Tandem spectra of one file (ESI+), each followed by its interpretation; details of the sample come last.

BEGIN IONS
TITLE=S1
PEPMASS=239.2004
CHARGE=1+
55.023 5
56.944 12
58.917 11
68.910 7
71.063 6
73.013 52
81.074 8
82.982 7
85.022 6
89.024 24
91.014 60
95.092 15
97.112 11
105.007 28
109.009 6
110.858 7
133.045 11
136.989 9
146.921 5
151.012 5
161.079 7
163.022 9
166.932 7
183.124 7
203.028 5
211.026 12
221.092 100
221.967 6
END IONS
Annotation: Best ion formula, uncertain: C15H27O2+. Much of the strong signal is not assigned to this ion. Retention 3445 s.

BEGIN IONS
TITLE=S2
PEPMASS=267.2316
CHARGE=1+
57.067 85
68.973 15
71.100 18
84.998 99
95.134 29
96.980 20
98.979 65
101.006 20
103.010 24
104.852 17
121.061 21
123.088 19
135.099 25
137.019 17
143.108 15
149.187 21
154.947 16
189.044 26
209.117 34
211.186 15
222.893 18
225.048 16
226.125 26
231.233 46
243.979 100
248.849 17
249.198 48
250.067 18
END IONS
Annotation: Best ion formula, uncertain: C17H31O2+. Much of the strong signal is not assigned to this ion. Retention 3447 s.

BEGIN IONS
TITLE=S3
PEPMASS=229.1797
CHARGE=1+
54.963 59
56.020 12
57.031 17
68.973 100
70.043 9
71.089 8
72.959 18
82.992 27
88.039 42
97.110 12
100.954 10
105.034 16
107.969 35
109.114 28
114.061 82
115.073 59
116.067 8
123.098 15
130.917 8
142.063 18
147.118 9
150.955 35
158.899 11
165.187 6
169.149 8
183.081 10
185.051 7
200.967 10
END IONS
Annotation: Best ion formula, uncertain: C13H25O3+. Retention 3445 s.

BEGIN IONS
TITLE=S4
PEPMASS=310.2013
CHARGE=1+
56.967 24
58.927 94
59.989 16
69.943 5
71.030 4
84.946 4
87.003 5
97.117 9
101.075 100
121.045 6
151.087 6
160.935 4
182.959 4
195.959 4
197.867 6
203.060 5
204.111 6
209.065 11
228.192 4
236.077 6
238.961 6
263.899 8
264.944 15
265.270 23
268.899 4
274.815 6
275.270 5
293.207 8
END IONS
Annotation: Best ion formula, uncertain: C17H28NO4+. Much of the strong signal is not assigned to this ion. Retention 3445 s.

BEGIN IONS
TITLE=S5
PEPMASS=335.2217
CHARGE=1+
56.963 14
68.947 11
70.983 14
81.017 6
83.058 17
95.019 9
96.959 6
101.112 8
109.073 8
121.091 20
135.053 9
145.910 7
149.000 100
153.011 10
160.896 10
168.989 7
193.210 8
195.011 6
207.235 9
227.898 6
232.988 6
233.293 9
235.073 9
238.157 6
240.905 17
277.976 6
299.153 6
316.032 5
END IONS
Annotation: Best ion formula, uncertain: C20H31O4+. A better scan would help confirm this. Retention 3447 s.

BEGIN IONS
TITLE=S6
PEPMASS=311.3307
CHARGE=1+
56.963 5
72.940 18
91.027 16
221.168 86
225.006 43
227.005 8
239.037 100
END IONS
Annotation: Reads as siloxane background ion. A better scan would help confirm this. Estimated probability 0.93. Retention 3446 s.

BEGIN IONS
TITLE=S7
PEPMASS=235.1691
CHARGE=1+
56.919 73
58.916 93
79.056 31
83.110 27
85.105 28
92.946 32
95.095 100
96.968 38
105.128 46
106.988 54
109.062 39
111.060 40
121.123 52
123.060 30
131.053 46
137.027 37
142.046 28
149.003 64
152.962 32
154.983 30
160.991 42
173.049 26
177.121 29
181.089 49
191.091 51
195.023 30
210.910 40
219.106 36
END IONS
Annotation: Best ion formula, uncertain: C15H23O2+. Much of the strong signal is not assigned to this ion. Retention 3447 s.

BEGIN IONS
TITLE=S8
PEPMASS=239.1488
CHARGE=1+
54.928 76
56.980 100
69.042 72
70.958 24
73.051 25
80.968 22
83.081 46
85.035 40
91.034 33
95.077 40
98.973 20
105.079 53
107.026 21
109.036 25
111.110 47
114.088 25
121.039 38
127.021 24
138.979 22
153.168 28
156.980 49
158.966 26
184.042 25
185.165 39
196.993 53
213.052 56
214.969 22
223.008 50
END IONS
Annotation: Formula: undetermined. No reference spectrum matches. Retention 3445 s.

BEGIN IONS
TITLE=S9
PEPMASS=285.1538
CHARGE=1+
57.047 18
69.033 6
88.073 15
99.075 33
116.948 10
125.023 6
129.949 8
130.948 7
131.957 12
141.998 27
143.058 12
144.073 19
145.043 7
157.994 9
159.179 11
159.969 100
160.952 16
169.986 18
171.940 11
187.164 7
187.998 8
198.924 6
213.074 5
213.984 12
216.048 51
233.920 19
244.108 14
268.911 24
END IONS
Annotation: Formula: undetermined. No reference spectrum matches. Retention 3446 s.

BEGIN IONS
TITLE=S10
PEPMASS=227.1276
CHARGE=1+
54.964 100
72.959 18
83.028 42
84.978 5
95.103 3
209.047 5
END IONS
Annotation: The ion is C12H19O4+. A better scan would help confirm this. Much of the strong signal is not assigned to this ion. Retention 3447 s.

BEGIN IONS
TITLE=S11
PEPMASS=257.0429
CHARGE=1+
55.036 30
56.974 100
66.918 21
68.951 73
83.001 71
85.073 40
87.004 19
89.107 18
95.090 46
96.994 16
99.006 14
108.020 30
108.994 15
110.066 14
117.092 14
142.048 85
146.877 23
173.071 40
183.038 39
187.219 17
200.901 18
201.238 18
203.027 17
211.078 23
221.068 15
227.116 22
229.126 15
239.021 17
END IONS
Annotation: Formula: undetermined. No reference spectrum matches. Retention 3445 s.

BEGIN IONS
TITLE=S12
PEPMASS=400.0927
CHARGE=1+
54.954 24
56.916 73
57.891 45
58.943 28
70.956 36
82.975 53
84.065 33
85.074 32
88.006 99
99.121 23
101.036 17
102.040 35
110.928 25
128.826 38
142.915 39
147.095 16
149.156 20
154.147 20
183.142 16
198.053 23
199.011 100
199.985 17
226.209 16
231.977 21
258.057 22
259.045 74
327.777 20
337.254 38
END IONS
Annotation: Formula: undetermined. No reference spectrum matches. Retention 3447 s.

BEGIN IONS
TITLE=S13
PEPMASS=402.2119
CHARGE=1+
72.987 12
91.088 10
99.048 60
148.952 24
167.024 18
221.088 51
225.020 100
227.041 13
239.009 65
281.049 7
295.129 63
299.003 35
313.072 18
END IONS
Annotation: Reads as siloxane background ion. A better scan would help confirm this. Estimated probability 0.93. Retention 3446 s.

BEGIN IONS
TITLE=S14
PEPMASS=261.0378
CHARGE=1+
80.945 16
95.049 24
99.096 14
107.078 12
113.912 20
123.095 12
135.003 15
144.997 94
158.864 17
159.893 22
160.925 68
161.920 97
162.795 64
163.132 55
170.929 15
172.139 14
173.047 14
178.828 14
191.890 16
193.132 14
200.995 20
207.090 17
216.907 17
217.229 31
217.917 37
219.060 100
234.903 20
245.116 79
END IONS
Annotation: Formula: undetermined. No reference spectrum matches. Retention 3445 s.

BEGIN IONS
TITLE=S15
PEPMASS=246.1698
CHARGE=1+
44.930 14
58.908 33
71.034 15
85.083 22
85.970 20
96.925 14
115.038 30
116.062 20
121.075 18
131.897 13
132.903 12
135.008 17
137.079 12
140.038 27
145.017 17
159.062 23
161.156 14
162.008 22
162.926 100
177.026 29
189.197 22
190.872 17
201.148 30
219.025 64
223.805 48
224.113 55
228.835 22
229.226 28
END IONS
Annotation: Best ion formula, uncertain: C12H24NO4+. Much of the strong signal is not assigned to this ion. Retention 3447 s.

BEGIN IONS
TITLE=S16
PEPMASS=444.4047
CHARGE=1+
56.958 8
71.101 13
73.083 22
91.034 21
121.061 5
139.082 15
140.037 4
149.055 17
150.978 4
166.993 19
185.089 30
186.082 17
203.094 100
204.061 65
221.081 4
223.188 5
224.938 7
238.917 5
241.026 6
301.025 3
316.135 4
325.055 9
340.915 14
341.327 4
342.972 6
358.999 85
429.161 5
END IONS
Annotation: Best ion formula, uncertain: C26H54NO4+. Much of the strong signal is not assigned to this ion. Retention 3446 s.

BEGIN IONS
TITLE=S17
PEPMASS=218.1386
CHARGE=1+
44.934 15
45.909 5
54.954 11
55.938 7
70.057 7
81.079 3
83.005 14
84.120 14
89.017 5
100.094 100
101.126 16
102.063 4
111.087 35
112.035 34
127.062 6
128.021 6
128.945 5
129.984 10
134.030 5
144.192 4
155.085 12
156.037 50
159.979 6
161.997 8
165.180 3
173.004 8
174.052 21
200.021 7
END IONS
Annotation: Best ion formula, uncertain: C10H20NO4+. Much of the strong signal is not assigned to this ion. Retention 3446 s.

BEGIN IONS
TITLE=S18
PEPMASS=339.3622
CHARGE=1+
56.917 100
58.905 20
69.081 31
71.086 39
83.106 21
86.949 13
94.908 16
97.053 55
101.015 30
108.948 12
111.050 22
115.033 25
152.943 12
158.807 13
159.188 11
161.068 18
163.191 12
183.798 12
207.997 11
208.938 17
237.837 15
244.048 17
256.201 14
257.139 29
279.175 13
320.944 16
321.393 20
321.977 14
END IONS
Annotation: Formula: undetermined. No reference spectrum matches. Retention 3445 s.

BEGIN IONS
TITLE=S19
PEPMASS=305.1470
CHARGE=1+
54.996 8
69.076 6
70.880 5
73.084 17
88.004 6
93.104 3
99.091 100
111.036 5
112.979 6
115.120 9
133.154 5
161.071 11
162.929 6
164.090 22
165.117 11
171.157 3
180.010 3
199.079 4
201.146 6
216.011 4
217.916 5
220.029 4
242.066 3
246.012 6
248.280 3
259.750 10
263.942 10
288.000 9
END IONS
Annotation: Best ion formula, uncertain: C14H22N2NaO4+. Another ion of the same compound would help confirm this. Estimated probability 0.73. Retention 3447 s.
Annotated peaks: 99.091 C5H11N2+; 161.071 C9H9N2O+ loss of C5H13NaO3

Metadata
Organism or sample type: Homo sapiens
Acquired on: Orbitrap Eclipse
Run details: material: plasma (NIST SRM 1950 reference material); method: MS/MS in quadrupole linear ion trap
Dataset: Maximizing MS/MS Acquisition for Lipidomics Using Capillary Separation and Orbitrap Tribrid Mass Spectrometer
Keywords: lipidomics, nanoLC, tribrid instrument
Repository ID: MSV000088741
